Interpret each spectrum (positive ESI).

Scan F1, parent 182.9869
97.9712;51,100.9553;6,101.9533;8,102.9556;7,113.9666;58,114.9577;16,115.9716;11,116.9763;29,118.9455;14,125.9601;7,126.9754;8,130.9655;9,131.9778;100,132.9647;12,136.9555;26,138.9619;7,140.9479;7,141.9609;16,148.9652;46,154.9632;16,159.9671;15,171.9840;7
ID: Likely inorganic or metal-containing ion. It comes off at 751 s.

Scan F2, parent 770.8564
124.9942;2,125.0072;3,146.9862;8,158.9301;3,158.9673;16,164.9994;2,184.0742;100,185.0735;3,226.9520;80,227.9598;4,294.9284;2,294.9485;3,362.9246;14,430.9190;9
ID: Probably not a sample metabolite as such: salt cluster ion, C11H7O18F6Na10+. This scan alone may not settle the call. It comes off at 737 s.

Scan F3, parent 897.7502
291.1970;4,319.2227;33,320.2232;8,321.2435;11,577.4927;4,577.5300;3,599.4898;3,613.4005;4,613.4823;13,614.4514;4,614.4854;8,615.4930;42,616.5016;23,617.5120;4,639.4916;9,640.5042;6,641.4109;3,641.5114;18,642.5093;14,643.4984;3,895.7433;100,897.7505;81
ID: Ion formula probably C55H102NaO7+. It comes off at 652 s.
Peak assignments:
  897.7505 = precursor
  641.5114 = C39H70NaO5+
  639.4916 = C39H68NaO5+
  615.4930 = C37H68NaO5+
  613.4823 = C37H66NaO5+
  577.4927 = C38H66NaO2+
  321.2435 = C20H33O3+
  319.2227 = C18H32NaO3+

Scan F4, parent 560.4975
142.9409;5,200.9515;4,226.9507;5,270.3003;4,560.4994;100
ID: Likely inorganic or metal-containing ion. This scan alone may not settle the call. It comes off at 562 s.

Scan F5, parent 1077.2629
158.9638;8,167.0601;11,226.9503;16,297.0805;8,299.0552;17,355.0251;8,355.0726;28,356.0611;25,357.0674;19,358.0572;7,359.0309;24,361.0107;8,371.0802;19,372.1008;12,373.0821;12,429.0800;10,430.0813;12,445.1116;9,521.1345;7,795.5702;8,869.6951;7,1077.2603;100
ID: Likely siloxane background ion. This scan alone may not settle the call. It comes off at 642 s.

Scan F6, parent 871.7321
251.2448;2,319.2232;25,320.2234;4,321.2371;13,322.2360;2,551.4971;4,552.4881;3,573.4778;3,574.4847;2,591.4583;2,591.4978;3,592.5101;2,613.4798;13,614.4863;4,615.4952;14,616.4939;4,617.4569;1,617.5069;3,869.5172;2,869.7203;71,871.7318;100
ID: Ion formula probably C53H100NaO7+. It comes off at 582 s.

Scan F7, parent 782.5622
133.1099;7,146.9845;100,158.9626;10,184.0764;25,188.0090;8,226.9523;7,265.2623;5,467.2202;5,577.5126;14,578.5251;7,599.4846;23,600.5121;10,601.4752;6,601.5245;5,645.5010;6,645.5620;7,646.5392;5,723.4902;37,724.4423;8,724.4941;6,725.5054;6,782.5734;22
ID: Ion formula probably C42H82NNaO8P+. This scan alone may not settle the call. It comes off at 659 s.
Peak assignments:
  782.5734 = precursor
  725.5054 = C39H75NaO8P+ (C3H7N lost)
  723.4902 = C39H73NaO8P+ (C3H9N lost)
  188.0090 = C4H8NNaO4P+
  184.0764 = C12H10NO+
  146.9845 = C4H4O4P+

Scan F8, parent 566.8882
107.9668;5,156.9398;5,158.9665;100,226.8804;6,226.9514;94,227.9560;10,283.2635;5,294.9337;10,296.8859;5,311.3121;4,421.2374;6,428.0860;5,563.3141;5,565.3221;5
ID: Likely inorganic or metal-containing ion. It comes off at 726 s.

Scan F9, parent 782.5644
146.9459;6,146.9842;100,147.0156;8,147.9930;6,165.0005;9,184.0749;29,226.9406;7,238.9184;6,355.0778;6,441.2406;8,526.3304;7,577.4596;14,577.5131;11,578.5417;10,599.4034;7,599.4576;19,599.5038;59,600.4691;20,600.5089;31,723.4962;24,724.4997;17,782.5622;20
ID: Likely formula C42H82NO8P ([M+Na]+, ion C42H82NNaO8P+). Class: Glycerophospholipids. It comes off at 628 s.
Peak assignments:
  782.5622 = precursor
  723.4962 = C39H73NaO8P+ (C3H9N lost)
  600.4691 = C32H68NNaO5P+
  599.5038 = C39H67O4+
  184.0749 = C12H10NO+
  146.9842 = C4H4O4P+
  146.9459 = CHNaO5P+

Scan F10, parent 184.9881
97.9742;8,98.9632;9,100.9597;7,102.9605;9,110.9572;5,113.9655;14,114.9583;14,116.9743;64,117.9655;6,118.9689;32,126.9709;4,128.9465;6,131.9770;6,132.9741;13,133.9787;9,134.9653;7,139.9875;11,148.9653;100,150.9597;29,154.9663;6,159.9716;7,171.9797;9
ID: Likely inorganic or metal-containing ion. It comes off at 742 s.

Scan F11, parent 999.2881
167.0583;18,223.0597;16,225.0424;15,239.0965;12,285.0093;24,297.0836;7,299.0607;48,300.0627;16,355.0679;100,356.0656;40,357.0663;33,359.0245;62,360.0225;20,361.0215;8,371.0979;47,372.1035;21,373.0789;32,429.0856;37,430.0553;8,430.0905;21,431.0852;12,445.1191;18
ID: Likely siloxane background ion. It comes off at 606 s.

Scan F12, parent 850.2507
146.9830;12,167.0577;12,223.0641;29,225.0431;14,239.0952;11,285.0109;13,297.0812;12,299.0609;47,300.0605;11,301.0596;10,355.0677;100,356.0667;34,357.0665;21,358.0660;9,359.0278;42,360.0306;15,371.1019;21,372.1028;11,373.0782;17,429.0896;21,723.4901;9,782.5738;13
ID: Likely siloxane background ion. It comes off at 557 s.

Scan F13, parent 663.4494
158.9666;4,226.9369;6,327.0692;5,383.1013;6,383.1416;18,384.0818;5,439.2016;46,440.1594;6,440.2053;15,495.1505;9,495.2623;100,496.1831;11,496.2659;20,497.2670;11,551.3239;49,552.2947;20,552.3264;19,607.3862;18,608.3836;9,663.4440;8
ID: Likely formula C42H63O4P ([M+H]+, ion C42H64O4P+). This scan alone may not settle the call. It comes off at 587 s.
Candidates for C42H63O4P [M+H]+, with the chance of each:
  Tris(2,4-di-tert-butylphenyl)phosphate, CC(C)(C)c1ccc(OP(=O)(Oc2ccc(C(C)(C)C)cc2C(C)(C)C)Oc2ccc(C(C)(C)C)cc2C(C)(C)C)c(C(C)(C)C)c1 38%
  not listed 62%
Peak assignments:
  495.2623 = C30H40O4P+
  439.2016 = C26H32O4P+
  383.1416 = C22H24O4P+

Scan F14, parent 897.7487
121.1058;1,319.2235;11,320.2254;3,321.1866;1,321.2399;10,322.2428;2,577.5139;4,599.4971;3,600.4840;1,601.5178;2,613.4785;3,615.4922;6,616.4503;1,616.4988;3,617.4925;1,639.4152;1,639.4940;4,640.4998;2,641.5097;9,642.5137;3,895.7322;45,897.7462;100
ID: Ion formula probably C55H102NaO7+. It comes off at 583 s.

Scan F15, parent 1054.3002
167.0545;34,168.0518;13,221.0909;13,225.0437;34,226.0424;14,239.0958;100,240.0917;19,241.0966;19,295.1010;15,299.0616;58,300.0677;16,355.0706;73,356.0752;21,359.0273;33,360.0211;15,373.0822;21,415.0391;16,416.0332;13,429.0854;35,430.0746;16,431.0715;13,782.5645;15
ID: Likely siloxane background ion. It comes off at 563 s.

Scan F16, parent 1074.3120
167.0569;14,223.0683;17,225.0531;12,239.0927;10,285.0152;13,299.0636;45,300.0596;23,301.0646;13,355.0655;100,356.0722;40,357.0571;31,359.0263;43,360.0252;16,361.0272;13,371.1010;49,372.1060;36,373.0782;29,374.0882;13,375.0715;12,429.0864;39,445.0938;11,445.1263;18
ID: Likely siloxane background ion. It comes off at 641 s.

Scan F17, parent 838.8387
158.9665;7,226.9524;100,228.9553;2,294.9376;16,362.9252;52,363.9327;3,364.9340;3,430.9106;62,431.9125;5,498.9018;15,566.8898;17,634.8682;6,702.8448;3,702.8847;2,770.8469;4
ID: Probably not a sample metabolite as such: salt cluster ion, C12H8O20F6Na11+. It comes off at 733 s.

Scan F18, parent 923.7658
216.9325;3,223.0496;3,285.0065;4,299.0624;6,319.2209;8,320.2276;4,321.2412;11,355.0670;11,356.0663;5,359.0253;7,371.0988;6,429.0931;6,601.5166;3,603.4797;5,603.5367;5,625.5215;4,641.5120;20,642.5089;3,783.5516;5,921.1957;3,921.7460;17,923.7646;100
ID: Likely siloxane background ion. This scan alone may not settle the call. It comes off at 577 s.

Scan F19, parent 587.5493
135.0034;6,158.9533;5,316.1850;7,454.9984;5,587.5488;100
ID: Likely inorganic or metal-containing ion. This scan alone may not settle the call. It comes off at 637 s.

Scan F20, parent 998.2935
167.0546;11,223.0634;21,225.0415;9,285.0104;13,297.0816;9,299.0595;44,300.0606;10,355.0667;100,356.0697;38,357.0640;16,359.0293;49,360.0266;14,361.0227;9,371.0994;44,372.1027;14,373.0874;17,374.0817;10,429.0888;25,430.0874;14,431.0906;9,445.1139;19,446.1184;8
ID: Likely siloxane background ion. It comes off at 605 s.

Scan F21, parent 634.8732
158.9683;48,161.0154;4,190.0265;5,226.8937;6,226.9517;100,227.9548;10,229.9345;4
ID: Likely inorganic or metal-containing ion. It comes off at 726 s.

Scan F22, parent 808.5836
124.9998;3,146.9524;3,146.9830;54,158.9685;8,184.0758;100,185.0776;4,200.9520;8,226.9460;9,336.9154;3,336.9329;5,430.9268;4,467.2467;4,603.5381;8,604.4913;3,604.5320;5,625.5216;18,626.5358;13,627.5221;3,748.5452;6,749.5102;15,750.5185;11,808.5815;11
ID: Tentatively the lipid PC 38:5 (C46H82NO8P, [M+H]+). This scan alone may not settle the call. It comes off at 737 s.
Peak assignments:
  808.5815 = precursor
  750.5185 = C43H75O8P+•
  749.5102 = C43H74O8P+ (C3H9N lost)
  604.5320 = C38H70NO4+
  184.0758 = C12H10NO+
  158.9685 = CH4O7P+
  146.9830 = C4H4O4P+

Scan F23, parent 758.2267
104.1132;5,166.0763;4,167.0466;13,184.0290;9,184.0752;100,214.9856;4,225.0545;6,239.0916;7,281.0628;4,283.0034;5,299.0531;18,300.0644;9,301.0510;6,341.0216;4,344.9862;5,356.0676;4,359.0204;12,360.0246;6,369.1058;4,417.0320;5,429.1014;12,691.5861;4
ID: Likely siloxane background ion. This scan alone may not settle the call. It comes off at 658 s.

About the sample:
Source given for the study: animalia
MS platform: maXis
Preparation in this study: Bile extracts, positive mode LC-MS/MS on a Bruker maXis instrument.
Material: bile
Method: positive mode LC-MS/MS, maXis
Study: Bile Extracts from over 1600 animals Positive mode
